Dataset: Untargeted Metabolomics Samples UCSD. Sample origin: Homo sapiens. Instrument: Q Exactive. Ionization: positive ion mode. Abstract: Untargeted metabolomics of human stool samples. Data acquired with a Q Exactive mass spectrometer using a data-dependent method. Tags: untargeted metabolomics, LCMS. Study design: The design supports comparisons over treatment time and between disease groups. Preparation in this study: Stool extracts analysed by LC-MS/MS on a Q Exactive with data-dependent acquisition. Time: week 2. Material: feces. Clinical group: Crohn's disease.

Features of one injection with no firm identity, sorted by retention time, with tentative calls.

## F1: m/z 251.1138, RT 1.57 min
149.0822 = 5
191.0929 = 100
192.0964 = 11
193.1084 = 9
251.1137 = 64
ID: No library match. Formula candidates: C11H15N4O3+ 0.88. Assuming C11H15N4O3+: fragment formulas: 193.1084 C9H13N4O+, 191.0929 C9H11N4O+, 149.0822 C7H9N4+. Neutral losses: C2H4O2 to 191.0929.

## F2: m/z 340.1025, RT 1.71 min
51.0181 = 4
57.9069 = 5
132.0447 = 35 C8H6NO+
133.0480 = 9
141.0186 = 7 C6H5O4+
163.0629 = 6
164.0706 = 100 C9H10NO2+
165.0739 = 10
170.0270 = 22
172.0428 = 56
176.0709 = 14 C10H10NO2+
206.0813 = 13 C11H12NO3+
244.7255 = 7
ID: Ion formula probably C15H18NO8+.

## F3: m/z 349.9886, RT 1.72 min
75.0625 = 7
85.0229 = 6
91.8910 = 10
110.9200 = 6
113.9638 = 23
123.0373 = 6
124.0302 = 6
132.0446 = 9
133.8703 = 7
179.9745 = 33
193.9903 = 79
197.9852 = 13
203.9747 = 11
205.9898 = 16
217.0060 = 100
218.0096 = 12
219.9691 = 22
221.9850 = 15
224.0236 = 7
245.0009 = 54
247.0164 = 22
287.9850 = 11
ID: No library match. Formula candidates: C12H7ClF2NO7+ 0.22.

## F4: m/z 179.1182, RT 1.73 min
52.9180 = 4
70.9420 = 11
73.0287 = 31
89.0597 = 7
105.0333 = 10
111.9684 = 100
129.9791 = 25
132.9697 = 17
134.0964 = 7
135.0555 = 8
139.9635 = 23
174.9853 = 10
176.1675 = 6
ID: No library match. Formula: undetermined. By mass alone: 134.0964 C9H12N+.

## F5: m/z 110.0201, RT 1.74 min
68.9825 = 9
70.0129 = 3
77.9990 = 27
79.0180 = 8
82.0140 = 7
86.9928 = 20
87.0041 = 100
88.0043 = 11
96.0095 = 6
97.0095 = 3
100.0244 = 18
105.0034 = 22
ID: Likely magnesium adduct ion: MgC2H4N3O+.

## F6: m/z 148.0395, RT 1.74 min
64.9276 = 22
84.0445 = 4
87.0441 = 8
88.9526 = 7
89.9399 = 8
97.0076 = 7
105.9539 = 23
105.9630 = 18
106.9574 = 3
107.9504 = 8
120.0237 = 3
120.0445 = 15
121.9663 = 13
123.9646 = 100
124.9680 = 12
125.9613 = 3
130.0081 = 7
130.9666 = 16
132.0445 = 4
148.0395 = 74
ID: Ion formula probably C8H6NO2+. The call may need more than this one scan. Much of the strong signal is not assigned to this ion.

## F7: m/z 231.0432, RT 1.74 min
55.9349 = 4
57.0704 = 4 C4H9+
84.0444 = 8 C4H6NO+
84.9597 = 4
85.0648 = 4 C5H9O+
102.0551 = 5 C4H8NO2+
128.0457 = 19
128.1069 = 3
130.0501 = 28 C5H8NO3+
134.0603 = 100 C8H8NO+ loss of H3NO3S
135.0637 = 8
148.0606 = 21
206.9978 = 3
208.9548 = 7
ID: Ion formula probably C8H11N2O4S+.
Chance of each structure for C8H7NO4S [M+NH4]+: Indoxyl sulfate, O=S(=O)(O)Oc1c[nH]c2ccccc12, p=0.26 | none of these, p=0.74

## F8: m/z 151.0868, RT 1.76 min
82.0139 = 5
86.9928 = 4
89.0597 = 4
100.0244 = 13
105.0034 = 5
106.0652 = 5 C7H8N+ loss of CH3NO
107.9599 = 3
110.0088 = 10
128.0195 = 32
129.0200 = 5
134.0603 = 100 C8H8NO+ loss of NH3
135.0636 = 9
ID: C8H11N2O+; most likely C8H10N2O as [M+H]+. No structure assigned.
